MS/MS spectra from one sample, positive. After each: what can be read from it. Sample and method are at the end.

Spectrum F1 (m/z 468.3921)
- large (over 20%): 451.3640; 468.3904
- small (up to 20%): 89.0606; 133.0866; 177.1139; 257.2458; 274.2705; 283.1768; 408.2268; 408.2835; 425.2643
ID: Tentatively Hexaethylene glycol monododecyl ether, CCCCCCCCCCCCOCCOCCOCCOCCOCCOCCO or a related isomer (C24H50O7, [M+NH4]+). RT 107 s.
Peak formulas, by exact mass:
  283.1768 C12H27O7+ (loss of C12H27N)
  451.3640 C24H51O7+ (loss of NH3)
  468.3904 precursor
Ranked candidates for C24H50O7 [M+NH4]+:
  50% Hexaethylene glycol monododecyl ether, CCCCCCCCCCCCOCCOCCOCCOCCOCCOCCO
  50% other

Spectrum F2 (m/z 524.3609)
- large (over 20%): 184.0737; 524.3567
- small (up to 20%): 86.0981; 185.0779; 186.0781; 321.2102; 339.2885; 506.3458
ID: Tentative composition C26H53NO7P+. What was isolated is the M+2 isotope of that ion. RT 99 s.

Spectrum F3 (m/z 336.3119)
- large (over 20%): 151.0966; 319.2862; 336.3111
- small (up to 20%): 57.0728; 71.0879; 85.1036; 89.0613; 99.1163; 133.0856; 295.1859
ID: Tentatively Triethylene Glycol Monododecyl Ether, CCCCCCCCCCCCOCCOCCOCCO or a related isomer (C18H38O4, [M+NH4]+). RT 96 s.
Peak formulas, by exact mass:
  99.1163 C7H15+
  151.0966 C6H15O4+ (loss of C12H27N)
  319.2862 C18H39O4+ (loss of NH3)
  336.3111 precursor
Ranked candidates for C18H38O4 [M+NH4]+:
  66% Triethylene Glycol Monododecyl Ether, CCCCCCCCCCCCOCCOCCOCCO
  7% 2-[2-[2-(10-methylundecoxy)ethoxy]ethoxy]ethanol, CC(C)CCCCCCCCCOCCOCCOCCO
  4% 2-[2-[2-(3-methylundecoxy)ethoxy]ethoxy]ethanol, CCCCCCCCC(C)CCOCCOCCOCCO
  4% 2-[2-[2-(9-methylundecoxy)ethoxy]ethoxy]ethanol, CCC(C)CCCCCCCCOCCOCCOCCO
  19% other

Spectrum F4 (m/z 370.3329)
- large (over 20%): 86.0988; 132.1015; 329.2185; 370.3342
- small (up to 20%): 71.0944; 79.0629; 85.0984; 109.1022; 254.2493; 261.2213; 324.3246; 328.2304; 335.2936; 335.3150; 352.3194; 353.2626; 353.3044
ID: Ion C22H44NO3+, likely [M+H]+ of C22H43NO3; structure open. This scan alone may not settle the call. RT 109 s.
Peak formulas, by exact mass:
  109.1022 C8H13+
  132.1015 C6H14NO2+
  254.2493 C16H32NO+ (loss of C6H12O2)
  335.2936 C22H39O2+ (loss of H2O + NH3)
  353.3044 C22H41O3+ (loss of NH3)
  370.3342 precursor
Ranked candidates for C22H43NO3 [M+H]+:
  23% Leu-C16:0, CCCCCCCCCCCCCCCC(=O)NC(CC(C)C)C(=O)O
  5% N-Palmitoyl isoleucine, CCCCCCCCCCCCCCCC(=O)NC(C(=O)O)C(C)CC
  72% other

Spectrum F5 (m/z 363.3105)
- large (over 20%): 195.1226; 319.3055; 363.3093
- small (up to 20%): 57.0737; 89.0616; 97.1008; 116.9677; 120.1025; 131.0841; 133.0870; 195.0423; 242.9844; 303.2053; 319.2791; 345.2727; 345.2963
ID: Ion C20H43O5+, likely [M+H]+ of C20H42O5; structure open. RT 94 s.

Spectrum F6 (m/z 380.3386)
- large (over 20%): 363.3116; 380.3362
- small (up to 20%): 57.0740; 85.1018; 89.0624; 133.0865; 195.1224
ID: [M+NH4]+ of C20H42O5; probably 3,6,9,12-Tetraoxatetracosan-1-ol, CCCCCCCCCCCCOCCOCCOCCOCCO or a near isomer. Likely class: Organooxygen compounds. This scan alone may not settle the call. RT 92 s.
Peak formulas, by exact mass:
  195.1224 C8H19O5+ (loss of C12H27N)
  363.3116 C20H43O5+ (loss of NH3)
  380.3362 precursor
Ranked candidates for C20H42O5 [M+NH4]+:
  70% 3,6,9,12-Tetraoxatetracosan-1-ol, CCCCCCCCCCCCOCCOCCOCCOCCO
  3% 2-[2-[2-[2-(9-methylundecoxy)ethoxy]ethoxy]ethoxy]ethanol, CCC(C)CCCCCCCCOCCOCCOCCOCCO
  3% 2-[2-[2-[2-(10-methylundecoxy)ethoxy]ethoxy]ethoxy]ethanol, CC(C)CCCCCCCCCOCCOCCOCCOCCO
  24% other

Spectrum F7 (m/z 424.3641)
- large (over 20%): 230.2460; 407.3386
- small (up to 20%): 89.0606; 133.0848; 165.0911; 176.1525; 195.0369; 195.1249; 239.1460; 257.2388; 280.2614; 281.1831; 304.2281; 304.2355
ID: [M+NH4]+ of C22H46O6; probably Laureth-5, CCCCCCCCCCCCOCCOCCOCCOCCOCCO or a near isomer. This scan alone may not settle the call. RT 110 s.
Peak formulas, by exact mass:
  407.3386 C22H47O6+ (loss of NH3)
Ranked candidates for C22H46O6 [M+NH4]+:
  72% Laureth-5, CCCCCCCCCCCCOCCOCCOCCOCCOCCO
  3% CCCCCCCC(C)CCCOCCOCCOCCOCCOCCO
  3% CCCCCCCCCC(C)COCCOCCOCCOCCOCCO
  3% CCCCCCCCC(C)CCOCCOCCOCCOCCOCCO
  19% other

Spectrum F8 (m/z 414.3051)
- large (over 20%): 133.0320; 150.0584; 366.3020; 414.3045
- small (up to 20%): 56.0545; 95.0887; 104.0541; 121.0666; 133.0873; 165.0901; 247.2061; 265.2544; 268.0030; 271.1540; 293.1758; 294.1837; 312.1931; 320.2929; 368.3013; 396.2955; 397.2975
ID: A weak lead: FA 18:1 amide of methionine, C23H43NO3S, [M+H]+. RT 97 s.
Peak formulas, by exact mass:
  104.0541 C4H10NS+
  133.0320 C5H9O2S+
  150.0584 C5H12NO2S+
  265.2544 C18H33O+ (loss of C5H11NO2S)
  366.3020 C22H40NO3+ (loss of CH4S)
  368.3013 C22H42NOS+ (loss of CH2O2)
  414.3045 precursor

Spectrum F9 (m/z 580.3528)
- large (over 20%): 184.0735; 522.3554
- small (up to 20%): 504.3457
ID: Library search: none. Candidate ion formulas, none certain: C28H56NO7P2+ 0.42. RT 106 s.

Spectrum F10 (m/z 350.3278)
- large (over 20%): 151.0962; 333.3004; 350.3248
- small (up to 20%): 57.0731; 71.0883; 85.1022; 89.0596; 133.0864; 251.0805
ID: Tentatively 2-[2-(2-tridecoxyethoxy)ethoxy]ethanol, CCCCCCCCCCCCCOCCOCCOCCO or a related isomer (C19H40O4, [M+NH4]+). RT 109 s.
Peak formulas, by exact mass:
  85.1022 C6H13+
  151.0962 C6H15O4+ (loss of C13H29N)
  333.3004 C19H41O4+ (loss of NH3)
  350.3248 precursor
Ranked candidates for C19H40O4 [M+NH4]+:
  35% 2-[2-(2-tridecoxyethoxy)ethoxy]ethanol, CCCCCCCCCCCCCOCCOCCOCCO
  5% 2-[2-[2-(11-methyldodecoxy)ethoxy]ethoxy]ethanol, CC(C)CCCCCCCCCCOCCOCCOCCO
  60% other

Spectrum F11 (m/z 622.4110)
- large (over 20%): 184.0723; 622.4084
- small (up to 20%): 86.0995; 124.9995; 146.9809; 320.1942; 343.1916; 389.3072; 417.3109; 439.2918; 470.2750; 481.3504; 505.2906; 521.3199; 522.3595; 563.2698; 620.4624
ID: Ion C31H61NO9P+, likely [M+H]+ of C31H60NO9P; structure open. RT 111 s.

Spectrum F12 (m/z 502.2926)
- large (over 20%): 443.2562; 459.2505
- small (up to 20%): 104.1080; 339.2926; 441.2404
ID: Likely the lipid LPE 18:1 (C23H46NO7P, [M+Na]+). RT 112 s.
Peak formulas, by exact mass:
  104.1080 C5H14NO+
  441.2404 C21H39NaO6P+ (loss of C2H7NO)
  459.2505 C21H41NaO7P+ (loss of C2H5N)

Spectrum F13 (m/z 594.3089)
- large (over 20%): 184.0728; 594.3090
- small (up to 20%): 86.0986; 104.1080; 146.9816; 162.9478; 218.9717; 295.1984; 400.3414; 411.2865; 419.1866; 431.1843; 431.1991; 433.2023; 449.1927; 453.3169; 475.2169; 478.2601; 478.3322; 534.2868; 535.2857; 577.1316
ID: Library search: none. No confident formula. Neutral losses: C2H4O2 to 534.2868. Fragments with one fitting formula: 104.1080 C5H14NO+. Often a marker: 104.1080 (choline); isomers are possible. RT 98 s.

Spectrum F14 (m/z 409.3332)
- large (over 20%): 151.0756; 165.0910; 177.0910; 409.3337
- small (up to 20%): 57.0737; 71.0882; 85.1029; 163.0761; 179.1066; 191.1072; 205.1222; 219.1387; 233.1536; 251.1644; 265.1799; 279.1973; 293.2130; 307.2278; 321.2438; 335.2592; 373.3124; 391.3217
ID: Tentative composition C25H45O4+. This scan alone may not settle the call. RT 117 s.
Peak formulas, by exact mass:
  151.0756 C9H11O2+
  163.0761 C10H11O2+
  165.0910 C10H13O2+
  177.0910 C11H13O2+
  179.1066 C11H15O2+
  191.1072 C12H15O2+
  205.1222 C13H17O2+
  219.1387 C14H19O2+ (loss of C11H26O2)
  251.1644 C15H23O3+ (loss of C10H22O)
  265.1799 C16H25O3+ (loss of C9H20O)
  279.1973 C17H27O3+ (loss of C8H18O)
  293.2130 C18H29O3+ (loss of C7H16O)
  307.2278 C19H31O3+ (loss of C6H14O)
  321.2438 C20H33O3+ (loss of C5H12O)
  335.2592 C21H35O3+ (loss of C4H10O)
  373.3124 C25H41O2+ (loss of 2 H2O)
  391.3217 C25H43O3+ (loss of H2O)
  409.3337 precursor

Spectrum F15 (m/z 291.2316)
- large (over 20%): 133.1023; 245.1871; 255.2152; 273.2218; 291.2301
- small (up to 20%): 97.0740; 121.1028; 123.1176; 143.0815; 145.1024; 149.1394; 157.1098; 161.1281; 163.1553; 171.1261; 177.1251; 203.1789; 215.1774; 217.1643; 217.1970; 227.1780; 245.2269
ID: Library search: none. No confident formula. Neutral losses: H2O to 273.2218, CH2O2 to 245.2269. Fragments with one fitting formula: 145.1024 C11H13+, 133.1023 C10H13+, 123.1176 C9H15+. RT 94 s.

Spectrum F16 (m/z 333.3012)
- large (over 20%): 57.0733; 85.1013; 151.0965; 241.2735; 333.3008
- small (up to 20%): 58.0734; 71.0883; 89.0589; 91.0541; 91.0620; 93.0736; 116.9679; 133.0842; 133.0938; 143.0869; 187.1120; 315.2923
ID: Ion formula C19H41O4+; adduct and structure open. This scan alone may not settle the call. RT 109 s.

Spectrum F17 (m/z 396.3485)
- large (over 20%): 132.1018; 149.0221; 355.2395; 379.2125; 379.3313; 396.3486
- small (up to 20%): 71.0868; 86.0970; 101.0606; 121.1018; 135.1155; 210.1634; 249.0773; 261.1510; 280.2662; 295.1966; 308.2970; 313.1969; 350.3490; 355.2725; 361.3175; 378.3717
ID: Tentative composition C24H46NO3+. RT 124 s.

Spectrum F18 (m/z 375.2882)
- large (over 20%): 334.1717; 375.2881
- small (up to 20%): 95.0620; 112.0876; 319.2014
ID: Ion formula C22H40NaO3+; adduct and structure open. Another ion of the same compound would help confirm this. RT 115 s.

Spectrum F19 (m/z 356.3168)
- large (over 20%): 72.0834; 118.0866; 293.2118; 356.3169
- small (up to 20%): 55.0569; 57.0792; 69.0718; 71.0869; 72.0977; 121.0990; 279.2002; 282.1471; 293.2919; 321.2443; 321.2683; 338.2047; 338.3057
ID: Tentative composition C21H42NO3+. RT 94 s.

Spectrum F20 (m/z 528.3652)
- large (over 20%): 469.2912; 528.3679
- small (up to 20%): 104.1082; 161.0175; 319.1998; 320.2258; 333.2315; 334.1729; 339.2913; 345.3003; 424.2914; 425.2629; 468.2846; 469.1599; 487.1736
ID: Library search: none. No confident formula. Neutral losses: C3H9N to 469.2912. Fragments with one fitting formula: 104.1082 C5H14NO+. RT 112 s.

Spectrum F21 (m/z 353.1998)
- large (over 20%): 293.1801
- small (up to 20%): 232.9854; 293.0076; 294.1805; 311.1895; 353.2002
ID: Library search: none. Candidate ion formulas, none certain: C16H33O6S+ 0.09. Neutral losses: C2H2O to 311.1895. RT 102 s.

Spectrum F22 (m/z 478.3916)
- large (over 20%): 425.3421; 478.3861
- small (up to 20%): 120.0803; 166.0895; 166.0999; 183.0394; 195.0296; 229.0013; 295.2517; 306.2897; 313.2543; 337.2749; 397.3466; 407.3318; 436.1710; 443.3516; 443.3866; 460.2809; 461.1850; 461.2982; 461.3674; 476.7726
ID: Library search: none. Candidate ion formulas, none certain: C29H52NO4+ 0.84. Assuming C29H52NO4+: fragments: 443.3516 C29H47O3+, 425.3421 C29H45O2+, 407.3318 C29H43O+, 397.3466 C28H45O+, 337.2749 C21H37O3+. RT 104 s.

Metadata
Sample origin: Rattus norvegicus
Material: mammary gland fat pad
Method: QTOF positive mode
Data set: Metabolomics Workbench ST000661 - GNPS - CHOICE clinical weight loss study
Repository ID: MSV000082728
